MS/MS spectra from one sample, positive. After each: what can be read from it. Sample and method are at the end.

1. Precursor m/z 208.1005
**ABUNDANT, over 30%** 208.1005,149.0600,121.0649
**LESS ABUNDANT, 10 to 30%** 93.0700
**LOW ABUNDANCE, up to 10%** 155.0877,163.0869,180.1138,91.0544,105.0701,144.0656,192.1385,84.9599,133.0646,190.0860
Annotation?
No annotation. Retention 41 s.

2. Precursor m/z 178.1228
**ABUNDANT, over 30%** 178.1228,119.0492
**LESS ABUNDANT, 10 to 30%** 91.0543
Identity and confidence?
Composition C11H16NO+; not identified further. Estimated probability 1.00. Retention 65 s.
Chance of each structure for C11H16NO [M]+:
trimethyl(phenacyl)azanium, C[N+](C)(C)CC(=O)c1ccccc1 0.28
(2-formylphenyl)methyl-trimethylazanium, C[N+](C)(C)Cc1ccccc1C=O 0.18
[(E)-2-(4-hydroxyphenyl)ethenyl]-trimethylazanium, C[N+](C)(C)C=Cc1ccc(O)cc1 0.13
trimethyl-(4-methylbenzoyl)azanium, Cc1ccc(C(=O)[N+](C)(C)C)cc1 0.05
not listed 0.36
Assigned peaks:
178.1228 = precursor
119.0492 = C8H7O+ (C3H9N lost)
91.0543 = C7H7+ (C4H9NO lost)

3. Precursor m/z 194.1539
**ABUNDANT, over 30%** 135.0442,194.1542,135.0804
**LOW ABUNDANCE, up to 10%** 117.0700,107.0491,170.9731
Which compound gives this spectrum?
Ion formula probably C12H20NO+. Retention 72 s.

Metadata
Mass spectrometer: Q Exactive
Study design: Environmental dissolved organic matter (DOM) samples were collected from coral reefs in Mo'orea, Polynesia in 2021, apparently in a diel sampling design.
Run type: blank
Study: Moorea2021 Diel PearlJam Recharge
